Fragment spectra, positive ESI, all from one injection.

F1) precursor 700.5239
337.274	100	C21H37O3+
700.528	81	precursor
364.262	47
559.510	14	C37H67O3+
266.284	4	C18H36N+
460.284	4
682.519	3
Identity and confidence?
A weak lead: PE O-34:3, C39H74NO7P, [M+H]+. It comes off at 6.7 min.

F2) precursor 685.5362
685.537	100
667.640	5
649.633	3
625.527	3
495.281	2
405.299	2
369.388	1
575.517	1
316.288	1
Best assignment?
The ion is C41H74NaO6+. This ion alone may not settle the call. It comes off at 8.5 min.

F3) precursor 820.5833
820.583	100	precursor
184.073	16	C5H15NO4P+
198.089	4	C6H17NO4P+
761.446	4
733.556	4
761.472	2
817.893	1
185.076	1
162.956	1
623.503	1
125.000	1
Best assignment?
Ion formula probably C47H83NO8P+. It comes off at 6.2 min.

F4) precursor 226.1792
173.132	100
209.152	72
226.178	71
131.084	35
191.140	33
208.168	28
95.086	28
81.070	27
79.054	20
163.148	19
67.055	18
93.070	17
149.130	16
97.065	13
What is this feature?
Losses from the precursor: NH3 to 209.152, H2O to 208.168. Low-mass fragments fit 163.148 C12H19+, 97.065 C6H9O+, 95.086 C7H11+, 93.070 C7H9+, 81.070 C6H9+, 79.054 C6H7+, 67.055 C5H7+. No confident formula. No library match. It comes off at 3.1 min.

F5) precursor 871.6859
871.685	100	precursor
813.682	42	C47H94N2O6P+ (C2H2O2 lost)
184.073	11	C5H15NO4P+
800.611	10	C45H87NO8P+ (C4H9N lost)
812.564	8
86.097	5	C5H12N+
688.577	4
811.653	3	C48H92O7P+ (CH4N2O lost)
198.088	2	C6H17NO4P+
Which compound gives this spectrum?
Likely formula C49H92NO8P ([M+NH4]+, ion C49H96N2O8P+). It comes off at 7.8 min.

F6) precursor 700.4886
700.489	100	precursor
641.414	16	C33H63NaO8P+ (C3H9N lost)
517.423	11
495.441	6	C31H59O4+
184.073	5
146.981	4	C2H5NaO4P+
698.232	1
What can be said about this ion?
A weak lead: PC 28:0, C36H72NO8P, [M+Na]+. It comes off at 5.3 min.

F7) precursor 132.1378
132.138	100	precursor
86.097	81	C5H12N+ (C2H6O lost)
58.067	12
115.087	8
73.039	8
90.093	7
100.112	7	C6H14N+ (CH4O lost)
72.082	5
114.129	5
58.079	5
62.937	3
103.954	3
What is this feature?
Likely formula C7H17NO ([M+H]+, ion C7H18NO+). This scan alone may not settle the call. It comes off at 3.9 min.
Chance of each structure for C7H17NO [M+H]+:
N-methyl-N-propylpropan-1-amine oxide, CCC[N+](C)([O-])CCC (in silico) 12%
other 88%

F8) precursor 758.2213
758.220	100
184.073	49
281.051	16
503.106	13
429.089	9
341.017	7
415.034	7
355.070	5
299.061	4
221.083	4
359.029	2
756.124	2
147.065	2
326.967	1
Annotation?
Reads as siloxane background ion. It comes off at 8.6 min.

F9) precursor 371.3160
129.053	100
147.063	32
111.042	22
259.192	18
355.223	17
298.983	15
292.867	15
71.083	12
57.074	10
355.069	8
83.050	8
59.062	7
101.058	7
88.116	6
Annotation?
The ion is C22H43O4+. This scan alone may not settle the call. It comes off at 5.1 min.

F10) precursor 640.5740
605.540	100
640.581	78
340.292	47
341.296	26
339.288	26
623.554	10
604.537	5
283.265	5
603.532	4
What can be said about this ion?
The ion is C39H76NO5+. What was isolated is the M+2 isotope of that ion. It comes off at 8.1 min.

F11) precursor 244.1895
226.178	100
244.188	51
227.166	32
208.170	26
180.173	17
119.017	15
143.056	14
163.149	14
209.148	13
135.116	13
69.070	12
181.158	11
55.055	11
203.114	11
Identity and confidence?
Losses from the precursor: H2O to 226.178, CH2O2 + H2O to 180.173. Low-mass fragments fit 69.070 C5H9+. No confident formula. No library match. It comes off at 3.1 min.

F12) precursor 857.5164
857.514	100	precursor
283.018	13	C6H13NaO9P+
575.502	4
597.483	3
797.486	2
854.747	1
What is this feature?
Likely formula C43H79O13P ([M+Na]+, ion C43H79NaO13P+). It comes off at 5.3 min.

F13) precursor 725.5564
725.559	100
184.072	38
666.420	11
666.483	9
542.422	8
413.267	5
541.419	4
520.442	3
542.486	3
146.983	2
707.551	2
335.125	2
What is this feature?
The ion is C41H78N2O6P+. It comes off at 5.1 min.

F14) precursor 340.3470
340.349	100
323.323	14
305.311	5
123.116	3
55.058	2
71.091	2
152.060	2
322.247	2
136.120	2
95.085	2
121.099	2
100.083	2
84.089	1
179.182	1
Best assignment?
Low-mass fragments fit 123.116 C9H15+, 95.085 C7H11+. No confident formula. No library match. It comes off at 4.6 min.

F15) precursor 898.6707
898.664	100	precursor
839.589	17	C49H85NaO7P+ (C3H9N lost)
838.683	11
715.601	4
779.615	3
693.617	2
837.682	1
840.696	1
895.727	1
655.614	1
778.602	1
What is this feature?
Likely formula C52H94NO7P ([M+Na]+, ion C52H94NNaO7P+). Class: Glycerophospholipids. It comes off at 8.5 min.

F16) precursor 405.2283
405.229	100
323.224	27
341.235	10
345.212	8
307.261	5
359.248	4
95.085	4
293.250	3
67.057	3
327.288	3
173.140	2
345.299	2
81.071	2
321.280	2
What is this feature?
Low-mass fragments fit 95.085 C7H11+. No confident formula. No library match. It comes off at 3.2 min.

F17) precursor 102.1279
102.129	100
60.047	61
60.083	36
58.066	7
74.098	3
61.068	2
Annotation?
Ion formula probably C6H16N+. It comes off at 5.7 min.

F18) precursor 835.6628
835.666	100	precursor
776.590	19	C44H84NNaO6P+ (C3H9N lost)
652.598	11
Which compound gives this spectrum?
Probably SM 42:2;O2, C47H93N2O6P, as [M+Na]+. It comes off at 8.3 min.

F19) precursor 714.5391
714.539	100	precursor
337.272	65	C21H37O3+
378.274	28	C19H41NO4P+
264.269	21	C18H34N+
573.520	11	C38H69O3+
252.267	4	C17H34N+
696.527	3
282.279	2
654.495	2
Identity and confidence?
Ion formula probably C40H77NO7P+. It comes off at 7.1 min.

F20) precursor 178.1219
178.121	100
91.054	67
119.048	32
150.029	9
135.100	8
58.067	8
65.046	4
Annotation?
Losses from the precursor: C3H9N to 119.048. Low-mass fragments fit 91.054 C7H7+. Commonly read as 91.054 (benzyl or tropylium), though other structures fit. Tentative formulas, best first: C11H16NO+, score 0.44. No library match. It comes off at 4.0 min.

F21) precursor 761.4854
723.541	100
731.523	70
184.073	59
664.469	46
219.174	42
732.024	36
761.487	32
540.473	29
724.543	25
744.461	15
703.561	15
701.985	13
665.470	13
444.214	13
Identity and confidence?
Losses from the precursor: NH3 to 744.461. No confident formula. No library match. It comes off at 5.3 min.

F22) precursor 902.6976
902.696	100	precursor
184.072	14	C5H15NO4P+
843.607	1
815.699	1
What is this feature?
A weak lead: PC O-46:7, C54H96NO7P, [M+H]+. It comes off at 8.4 min.

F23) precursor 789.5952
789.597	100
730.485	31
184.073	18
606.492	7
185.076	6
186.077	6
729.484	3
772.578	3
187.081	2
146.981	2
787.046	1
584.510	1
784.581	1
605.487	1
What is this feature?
Ion formula probably C47H83NO6P+. What was isolated is the M+1 isotope of that ion. It comes off at 6.6 min.

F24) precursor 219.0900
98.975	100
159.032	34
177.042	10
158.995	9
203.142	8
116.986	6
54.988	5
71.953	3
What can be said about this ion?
Reads as metal adduct ion. It comes off at 4.0 min.

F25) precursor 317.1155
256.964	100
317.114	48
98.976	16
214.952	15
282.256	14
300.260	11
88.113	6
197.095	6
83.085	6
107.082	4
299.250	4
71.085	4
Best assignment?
Low-mass fragments fit 88.113 C5H14N+, 83.085 C6H11+. No confident formula. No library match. It comes off at 3.4 min.

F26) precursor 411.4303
88.112	100	C5H14N+
324.325	28	C21H42NO+ (C5H13N lost)
411.429	18	precursor
Best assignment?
Likely formula C26H55N2O ([M]+, ion C26H55N2O+). It comes off at 4.4 min.
Chance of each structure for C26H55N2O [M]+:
dimethyl-[3-(octadecanoylamino)propyl]-propylazanium, CCCCCCCCCCCCCCCCCC(=O)NCCC[N+](C)(C)CCC 36%
diethyl-methyl-[3-(octadecanoylamino)propyl]azanium, CCCCCCCCCCCCCCCCCC(=O)NCCC[N+](C)(CC)CC 16%
CCCCCCCCCCCCCCCCCC(=O)NC(CC)[N+](C)(C)CCC (in silico) 4%
other 44%

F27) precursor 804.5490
804.553	100	precursor
745.479	23	C41H71NaO8P+ (C3H9N lost)
621.486	19
599.503	4
146.981	2	C2H5NaO4P+
801.961	1
Annotation?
Likely formula C44H80NO8P ([M+Na]+, ion C44H80NNaO8P+). It comes off at 6.1 min.

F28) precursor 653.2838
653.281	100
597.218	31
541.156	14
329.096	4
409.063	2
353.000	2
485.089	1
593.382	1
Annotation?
Tentative formulas, best first: C29H49O14S+, score 0.13. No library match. It comes off at 3.7 min.

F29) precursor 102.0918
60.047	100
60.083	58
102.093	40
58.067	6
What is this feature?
Ion formula probably C5H12NO+. It comes off at 3.1 min.

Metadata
Organism or sample type: Homo sapiens
Preparation in this study: Serum lipid extraction.
Clinical group: benign multiple sclerosis
Method: LC-QTOF positive mode
Material: serum
Data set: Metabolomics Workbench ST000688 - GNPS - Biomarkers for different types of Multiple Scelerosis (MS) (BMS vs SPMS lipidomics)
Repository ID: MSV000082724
